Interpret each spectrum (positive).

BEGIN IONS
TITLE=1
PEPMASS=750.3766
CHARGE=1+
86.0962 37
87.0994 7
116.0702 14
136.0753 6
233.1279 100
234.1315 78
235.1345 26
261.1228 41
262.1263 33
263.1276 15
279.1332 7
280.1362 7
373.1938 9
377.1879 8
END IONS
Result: Fragments with one fitting formula: 136.0753 C8H10NO+, 116.0702 C5H10NO2+, 86.0962 C5H12N+. Often a marker: 86.0962 (leucine or isoleucine immonium); isomers are possible. Formula: undetermined. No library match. RT 11.7 min.

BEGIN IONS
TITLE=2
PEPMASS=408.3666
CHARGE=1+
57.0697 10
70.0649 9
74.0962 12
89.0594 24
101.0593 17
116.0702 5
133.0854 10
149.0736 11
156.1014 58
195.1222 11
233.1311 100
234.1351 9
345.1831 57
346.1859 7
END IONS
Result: Ion formula probably C22H50NO5+. Much of the strong signal is not assigned to this ion. RT 11.7 min.

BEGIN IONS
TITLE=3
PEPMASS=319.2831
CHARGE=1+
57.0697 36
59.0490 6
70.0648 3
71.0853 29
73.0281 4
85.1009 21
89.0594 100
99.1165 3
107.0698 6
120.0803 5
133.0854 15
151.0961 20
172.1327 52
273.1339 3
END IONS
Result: [M+H]+ of C18H38O4; probably Triethylene Glycol Monododecyl Ether, CCCCCCCCCCCCOCCOCCOCCO or a near isomer. RT 11.7 min.
Peak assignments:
m/z 151.0961 C6H15O4+
m/z 107.0698 C4H11O3+
m/z 85.1009 C6H13+
m/z 71.0853 C5H11+
m/z 59.0490 C3H7O+
m/z 57.0697 C4H9+
Candidates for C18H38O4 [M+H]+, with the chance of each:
0.74 Triethylene Glycol Monododecyl Ether, CCCCCCCCCCCCOCCOCCOCCO
0.26 other

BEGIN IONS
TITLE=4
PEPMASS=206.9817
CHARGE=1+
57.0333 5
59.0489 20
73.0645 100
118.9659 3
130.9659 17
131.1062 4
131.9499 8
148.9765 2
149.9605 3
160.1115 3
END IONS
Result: Formula: undetermined. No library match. RT 11.7 min.

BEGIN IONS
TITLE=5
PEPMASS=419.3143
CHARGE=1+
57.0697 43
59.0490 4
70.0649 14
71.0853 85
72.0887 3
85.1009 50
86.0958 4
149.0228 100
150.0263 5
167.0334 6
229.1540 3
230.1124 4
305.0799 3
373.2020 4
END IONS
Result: Fragments with one fitting formula: 85.1009 C6H13+, 71.0853 C5H11+, 70.0649 C4H8N+, 57.0697 C4H9+. Formula: undetermined. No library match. RT 11.7 min.

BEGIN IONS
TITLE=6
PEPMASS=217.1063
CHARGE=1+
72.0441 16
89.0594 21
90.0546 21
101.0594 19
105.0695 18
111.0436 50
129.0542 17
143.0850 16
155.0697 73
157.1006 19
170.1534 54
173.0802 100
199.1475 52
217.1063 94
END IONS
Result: Tentatively Lactone G (AA-DEG), O=C1CCCCC(=O)OCCOCCO1 or a related isomer (C10H16O5, [M+H]+). RT 11.7 min.
Peak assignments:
m/z 217.1063 C10H17O5+ (precursor)
m/z 173.0802 C8H13O4+ (loss of C2H4O)
m/z 155.0697 C8H11O3+ (loss of C2H6O2)
m/z 129.0542 C6H9O3+ (loss of C4H8O2)
m/z 111.0436 C6H7O2+
m/z 105.0695 C8H9+
m/z 101.0594 C5H9O2+
m/z 89.0594 C4H9O2+
Candidates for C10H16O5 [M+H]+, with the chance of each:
0.25 Lactone G (AA-DEG), O=C1CCCCC(=O)OCCOCCO1
0.75 other

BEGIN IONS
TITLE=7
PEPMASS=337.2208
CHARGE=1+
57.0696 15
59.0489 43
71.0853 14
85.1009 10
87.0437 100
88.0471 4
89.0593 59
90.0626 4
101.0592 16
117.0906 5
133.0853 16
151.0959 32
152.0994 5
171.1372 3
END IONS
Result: C16H33O7+; most likely C16H32O7 as [M+H]+. No structure assigned. RT 11.7 min.
Peak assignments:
m/z 151.0959 C6H15O4+
m/z 133.0853 C6H13O3+
m/z 117.0906 C6H13O2+
m/z 101.0592 C5H9O2+
m/z 89.0593 C4H9O2+
m/z 87.0437 C4H7O2+
m/z 85.1009 C6H13+
m/z 71.0853 C5H11+
m/z 59.0489 C3H7O+
m/z 57.0696 C4H9+

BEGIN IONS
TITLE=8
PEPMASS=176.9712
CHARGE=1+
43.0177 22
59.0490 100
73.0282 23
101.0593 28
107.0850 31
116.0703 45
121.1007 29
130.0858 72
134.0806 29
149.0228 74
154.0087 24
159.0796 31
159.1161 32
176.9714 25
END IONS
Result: Formula: undetermined. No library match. RT 11.7 min.

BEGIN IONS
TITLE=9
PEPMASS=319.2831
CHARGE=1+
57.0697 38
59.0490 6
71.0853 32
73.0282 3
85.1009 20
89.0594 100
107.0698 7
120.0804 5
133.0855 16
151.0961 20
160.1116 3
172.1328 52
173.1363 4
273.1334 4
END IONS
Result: [M+H]+ of C18H38O4; probably Triethylene Glycol Monododecyl Ether, CCCCCCCCCCCCOCCOCCOCCO or a near isomer. RT 11.7 min.
Peak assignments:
m/z 151.0961 C6H15O4+
m/z 107.0698 C4H11O3+
m/z 85.1009 C6H13+
m/z 71.0853 C5H11+
m/z 59.0490 C3H7O+
m/z 57.0697 C4H9+
Candidates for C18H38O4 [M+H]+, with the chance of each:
0.74 Triethylene Glycol Monododecyl Ether, CCCCCCCCCCCCOCCOCCOCCO
0.26 other

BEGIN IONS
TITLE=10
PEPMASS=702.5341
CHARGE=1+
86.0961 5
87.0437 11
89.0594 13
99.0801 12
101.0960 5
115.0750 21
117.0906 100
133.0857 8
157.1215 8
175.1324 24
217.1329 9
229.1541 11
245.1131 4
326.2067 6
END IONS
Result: C35H76NO12+; most likely C35H72O12 as [M+NH4]+. No structure assigned. Likely class: Organooxygen compounds. RT 11.7 min.
Peak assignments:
m/z 175.1324 C9H19O3+
m/z 157.1215 C9H17O2+
m/z 133.0857 C6H13O3+
m/z 117.0906 C6H13O2+
m/z 115.0750 C6H11O2+
m/z 101.0960 C6H13O+
m/z 99.0801 C6H11O+
m/z 89.0594 C4H9O2+
m/z 87.0437 C4H7O2+

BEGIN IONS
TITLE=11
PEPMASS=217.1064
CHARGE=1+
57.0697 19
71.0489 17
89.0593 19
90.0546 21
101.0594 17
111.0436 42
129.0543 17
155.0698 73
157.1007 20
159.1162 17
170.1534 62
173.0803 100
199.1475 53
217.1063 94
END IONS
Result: Tentatively Lactone G (AA-DEG), O=C1CCCCC(=O)OCCOCCO1 or a related isomer (C10H16O5, [M+H]+). RT 11.7 min.
Peak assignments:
m/z 217.1063 C10H17O5+ (precursor)
m/z 173.0803 C8H13O4+ (loss of C2H4O)
m/z 155.0698 C8H11O3+ (loss of C2H6O2)
m/z 129.0543 C6H9O3+ (loss of C4H8O2)
m/z 111.0436 C6H7O2+
m/z 101.0594 C5H9O2+
m/z 89.0593 C4H9O2+
m/z 71.0489 C4H7O+
m/z 57.0697 C4H9+
Candidates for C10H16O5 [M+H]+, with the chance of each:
0.25 Lactone G (AA-DEG), O=C1CCCCC(=O)OCCOCCO1
0.75 other

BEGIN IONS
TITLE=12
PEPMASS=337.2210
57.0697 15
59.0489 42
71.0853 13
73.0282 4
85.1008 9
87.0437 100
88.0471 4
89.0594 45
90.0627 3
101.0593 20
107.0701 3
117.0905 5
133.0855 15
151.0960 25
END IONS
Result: C16H33O7+; most likely C16H32O7 as [M+H]+. No structure assigned. RT 11.7 min.
Peak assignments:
m/z 151.0960 C6H15O4+
m/z 133.0855 C6H13O3+
m/z 117.0905 C6H13O2+
m/z 101.0593 C5H9O2+
m/z 89.0594 C4H9O2+
m/z 87.0437 C4H7O2+
m/z 85.1008 C6H13+
m/z 73.0282 C3H5O2+
m/z 71.0853 C5H11+
m/z 59.0489 C3H7O+
m/z 57.0697 C4H9+

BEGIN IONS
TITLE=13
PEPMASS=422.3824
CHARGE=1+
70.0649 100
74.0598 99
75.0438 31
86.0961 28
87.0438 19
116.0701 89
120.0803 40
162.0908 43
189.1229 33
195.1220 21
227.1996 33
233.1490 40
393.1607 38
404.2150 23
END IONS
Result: Ion formula probably C23H52NO5+. This spectrum alone may not be enough to confirm it. RT 11.7 min.
Peak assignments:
m/z 227.1996 C14H27O2+
m/z 195.1220 C8H19O5+
m/z 87.0438 C4H7O2+
m/z 75.0438 C3H7O2+

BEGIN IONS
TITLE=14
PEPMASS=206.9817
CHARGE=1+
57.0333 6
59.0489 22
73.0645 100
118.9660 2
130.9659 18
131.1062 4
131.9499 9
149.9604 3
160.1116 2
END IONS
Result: Formula: undetermined. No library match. RT 11.7 min.

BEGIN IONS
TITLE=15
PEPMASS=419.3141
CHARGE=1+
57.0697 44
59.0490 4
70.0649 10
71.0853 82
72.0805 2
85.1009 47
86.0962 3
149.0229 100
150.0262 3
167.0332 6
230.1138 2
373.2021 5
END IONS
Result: Candidate ion formulas, none certain: C26H43O4+ 0.64. The first would be C26H42O4 as [M+H]+. Assuming C26H43O4+: fragment formulas: 167.0332 C8H7O4+, 149.0229 C8H5O3+, 85.1009 C6H13+, 71.0853 C5H11+, 57.0697 C4H9+. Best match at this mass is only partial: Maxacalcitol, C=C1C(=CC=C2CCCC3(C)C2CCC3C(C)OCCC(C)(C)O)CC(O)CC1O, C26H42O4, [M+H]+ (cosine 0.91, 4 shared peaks). RT 11.7 min.

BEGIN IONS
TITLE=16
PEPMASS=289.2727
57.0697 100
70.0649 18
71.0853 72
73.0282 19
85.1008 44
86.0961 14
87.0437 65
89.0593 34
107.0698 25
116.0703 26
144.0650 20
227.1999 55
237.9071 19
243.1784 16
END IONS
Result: Fragments with one fitting formula: 107.0698 C4H11O3+, 89.0593 C4H9O2+, 87.0437 C4H7O2+, 86.0961 C5H12N+, 85.1008 C6H13+, 73.0282 C3H5O2+, 71.0853 C5H11+, 70.0649 C4H8N+, 57.0697 C4H9+. Often a marker: 89.0593 (polyethylene glycol unit), 70.0649 (proline immonium); isomers are possible. Formula: undetermined. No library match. RT 11.7 min.

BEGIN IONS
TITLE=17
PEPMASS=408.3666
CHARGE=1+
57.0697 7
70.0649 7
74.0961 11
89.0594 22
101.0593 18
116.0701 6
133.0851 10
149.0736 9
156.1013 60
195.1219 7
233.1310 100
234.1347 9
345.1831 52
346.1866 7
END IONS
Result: Ion formula probably C22H50NO5+. Much of the strong signal is not assigned to this ion. RT 11.7 min.

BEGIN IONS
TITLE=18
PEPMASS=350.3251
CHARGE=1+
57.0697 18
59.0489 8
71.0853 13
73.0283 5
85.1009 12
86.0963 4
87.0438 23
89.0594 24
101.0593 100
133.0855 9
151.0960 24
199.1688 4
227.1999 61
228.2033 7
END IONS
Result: C19H44NO4+; most likely C19H40O4 as [M+NH4]+. No structure assigned. RT 11.7 min.
Peak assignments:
m/z 151.0960 C6H15O4+
m/z 101.0593 C5H9O2+
m/z 87.0438 C4H7O2+
m/z 85.1009 C6H13+
m/z 73.0283 C3H5O2+
m/z 71.0853 C5H11+
m/z 59.0489 C3H7O+
m/z 57.0697 C4H9+
Candidates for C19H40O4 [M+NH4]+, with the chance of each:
0.45 2-[2-(2-tridecoxyethoxy)ethoxy]ethanol, CCCCCCCCCCCCCOCCOCCOCCO
0.05 2-[2-[2-(11-methyldodecoxy)ethoxy]ethoxy]ethanol, CC(C)CCCCCCCCCCOCCOCCOCCO
0.50 other

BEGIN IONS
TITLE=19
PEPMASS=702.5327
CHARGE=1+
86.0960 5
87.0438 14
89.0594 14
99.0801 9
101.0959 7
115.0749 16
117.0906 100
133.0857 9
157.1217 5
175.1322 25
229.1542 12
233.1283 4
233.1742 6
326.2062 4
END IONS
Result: C35H76NO12+; most likely C35H72O12 as [M+NH4]+. No structure assigned. RT 11.7 min.
Peak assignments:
m/z 233.1742 C12H25O4+
m/z 175.1322 C9H19O3+
m/z 157.1217 C9H17O2+
m/z 133.0857 C6H13O3+
m/z 117.0906 C6H13O2+
m/z 115.0749 C6H11O2+
m/z 101.0959 C6H13O+
m/z 99.0801 C6H11O+
m/z 89.0594 C4H9O2+
m/z 87.0438 C4H7O2+

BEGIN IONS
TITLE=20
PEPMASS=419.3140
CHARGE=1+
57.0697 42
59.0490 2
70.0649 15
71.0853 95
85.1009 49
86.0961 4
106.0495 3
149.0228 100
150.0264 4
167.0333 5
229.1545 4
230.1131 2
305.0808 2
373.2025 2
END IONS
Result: Fragments with one fitting formula: 85.1009 C6H13+, 71.0853 C5H11+, 70.0649 C4H8N+, 57.0697 C4H9+. Often a marker: 70.0649 (proline immonium); isomers are possible. Formula: undetermined. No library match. RT 11.7 min.

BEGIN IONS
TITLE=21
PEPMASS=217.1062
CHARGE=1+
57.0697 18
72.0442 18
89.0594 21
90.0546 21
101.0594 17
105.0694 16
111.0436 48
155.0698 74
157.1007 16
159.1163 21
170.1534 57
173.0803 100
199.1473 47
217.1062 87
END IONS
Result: Ion formula probably C10H17O5+. RT 11.7 min.
Peak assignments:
m/z 217.1062 C10H17O5+ (precursor)
m/z 173.0803 C8H13O4+ (loss of C2H4O)
m/z 155.0698 C8H11O3+ (loss of C2H6O2)
m/z 111.0436 C6H7O2+
m/z 105.0694 C8H9+
m/z 101.0594 C5H9O2+
m/z 89.0594 C4H9O2+
m/z 57.0697 C4H9+
Candidates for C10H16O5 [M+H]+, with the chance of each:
0.13 Lactone G (AA-DEG), O=C1CCCCC(=O)OCCOCCO1
0.87 other

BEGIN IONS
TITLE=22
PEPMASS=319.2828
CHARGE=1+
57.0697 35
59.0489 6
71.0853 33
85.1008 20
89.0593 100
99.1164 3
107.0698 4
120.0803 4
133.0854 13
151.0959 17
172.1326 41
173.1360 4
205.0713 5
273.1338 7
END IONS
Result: [M+H]+ of C18H38O4; probably Triethylene Glycol Monododecyl Ether, CCCCCCCCCCCCOCCOCCOCCO or a near isomer. Likely class: Organooxygen compounds. RT 11.7 min.
Peak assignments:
m/z 151.0959 C6H15O4+
m/z 107.0698 C4H11O3+
m/z 85.1008 C6H13+
m/z 71.0853 C5H11+
m/z 59.0489 C3H7O+
m/z 57.0697 C4H9+
Candidates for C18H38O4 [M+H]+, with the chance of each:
0.75 Triethylene Glycol Monododecyl Ether, CCCCCCCCCCCCOCCOCCOCCO
0.25 other

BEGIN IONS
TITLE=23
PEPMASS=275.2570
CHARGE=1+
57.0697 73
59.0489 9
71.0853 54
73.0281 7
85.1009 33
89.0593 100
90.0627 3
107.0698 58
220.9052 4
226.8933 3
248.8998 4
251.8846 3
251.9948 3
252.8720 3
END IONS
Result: [M+H]+ of C16H34O3; probably 2-(2-dodecoxyethoxy)ethanol, CCCCCCCCCCCCOCCOCCO or a near isomer. RT 11.7 min.
Peak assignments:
m/z 107.0698 C4H11O3+
m/z 85.1009 C6H13+
m/z 73.0281 C3H5O2+
m/z 71.0853 C5H11+
m/z 59.0489 C3H7O+
m/z 57.0697 C4H9+
Candidates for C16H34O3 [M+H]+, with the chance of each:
0.77 2-(2-dodecoxyethoxy)ethanol, CCCCCCCCCCCCOCCOCCO
0.23 other

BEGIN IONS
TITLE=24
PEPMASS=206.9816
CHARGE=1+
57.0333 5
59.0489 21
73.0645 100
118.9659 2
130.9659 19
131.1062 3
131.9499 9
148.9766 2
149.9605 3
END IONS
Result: Formula: undetermined. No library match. RT 11.7 min.

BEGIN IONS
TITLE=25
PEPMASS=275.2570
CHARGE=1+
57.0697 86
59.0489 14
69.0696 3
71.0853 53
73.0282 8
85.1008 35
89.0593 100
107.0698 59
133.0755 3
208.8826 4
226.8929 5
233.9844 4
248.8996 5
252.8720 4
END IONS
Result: [M+H]+ of C16H34O3; probably 2-(2-dodecoxyethoxy)ethanol, CCCCCCCCCCCCOCCOCCO or a near isomer. RT 11.7 min.
Peak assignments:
m/z 107.0698 C4H11O3+
m/z 85.1008 C6H13+
m/z 73.0282 C3H5O2+
m/z 71.0853 C5H11+
m/z 59.0489 C3H7O+
m/z 57.0697 C4H9+
Candidates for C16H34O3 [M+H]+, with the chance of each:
0.77 2-(2-dodecoxyethoxy)ethanol, CCCCCCCCCCCCOCCOCCO
0.23 other

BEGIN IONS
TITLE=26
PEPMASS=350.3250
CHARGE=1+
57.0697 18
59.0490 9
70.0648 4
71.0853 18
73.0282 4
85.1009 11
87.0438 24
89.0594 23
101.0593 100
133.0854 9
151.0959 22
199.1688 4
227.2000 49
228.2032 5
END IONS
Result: C19H44NO4+; most likely C19H40O4 as [M+NH4]+. No structure assigned. RT 11.7 min.
Peak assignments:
m/z 151.0959 C6H15O4+
m/z 101.0593 C5H9O2+
m/z 87.0438 C4H7O2+
m/z 85.1009 C6H13+
m/z 73.0282 C3H5O2+
m/z 71.0853 C5H11+
m/z 59.0490 C3H7O+
m/z 57.0697 C4H9+
Candidates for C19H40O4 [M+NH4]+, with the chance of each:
0.45 2-[2-(2-tridecoxyethoxy)ethoxy]ethanol, CCCCCCCCCCCCCOCCOCCOCCO
0.05 2-[2-[2-(11-methyldodecoxy)ethoxy]ethoxy]ethanol, CC(C)CCCCCCCCCCOCCOCCOCCO
0.50 other

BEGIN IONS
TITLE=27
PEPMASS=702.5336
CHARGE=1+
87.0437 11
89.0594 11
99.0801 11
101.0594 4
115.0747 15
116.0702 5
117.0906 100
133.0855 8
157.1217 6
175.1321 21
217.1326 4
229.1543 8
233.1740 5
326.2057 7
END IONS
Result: C35H76NO12+; most likely C35H72O12 as [M+NH4]+. No structure assigned. RT 11.7 min.
Peak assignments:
m/z 233.1740 C12H25O4+
m/z 175.1321 C9H19O3+
m/z 157.1217 C9H17O2+
m/z 133.0855 C6H13O3+
m/z 117.0906 C6H13O2+
m/z 115.0747 C6H11O2+
m/z 99.0801 C6H11O+
m/z 89.0594 C4H9O2+
m/z 87.0437 C4H7O2+

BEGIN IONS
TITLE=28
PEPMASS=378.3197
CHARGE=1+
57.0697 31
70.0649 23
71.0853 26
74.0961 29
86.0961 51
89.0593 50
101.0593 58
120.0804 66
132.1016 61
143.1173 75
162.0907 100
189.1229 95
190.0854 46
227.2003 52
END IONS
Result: Ion formula probably C20H44NO5+. RT 11.7 min.
Peak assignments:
m/z 101.0593 C5H9O2+
m/z 71.0853 C5H11+
m/z 57.0697 C4H9+

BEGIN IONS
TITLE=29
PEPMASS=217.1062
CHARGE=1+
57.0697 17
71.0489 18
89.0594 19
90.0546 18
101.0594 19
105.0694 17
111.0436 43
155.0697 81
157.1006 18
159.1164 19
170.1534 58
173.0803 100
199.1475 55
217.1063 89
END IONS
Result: Tentatively Lactone G (AA-DEG), O=C1CCCCC(=O)OCCOCCO1 or a related isomer (C10H16O5, [M+H]+). RT 11.7 min.
Peak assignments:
m/z 217.1063 C10H17O5+ (precursor)
m/z 173.0803 C8H13O4+ (loss of C2H4O)
m/z 155.0697 C8H11O3+ (loss of C2H6O2)
m/z 111.0436 C6H7O2+
m/z 105.0694 C8H9+
m/z 101.0594 C5H9O2+
m/z 89.0594 C4H9O2+
m/z 71.0489 C4H7O+
m/z 57.0697 C4H9+
Candidates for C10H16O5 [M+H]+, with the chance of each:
0.25 Lactone G (AA-DEG), O=C1CCCCC(=O)OCCOCCO1
0.75 other

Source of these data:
Organism or sample type: Archangium primigenium
Mass spectrometer: Orbitrap Fusion
This injection: method: Orbitrap Fusion
Data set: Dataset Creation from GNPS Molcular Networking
Tags: Archangium
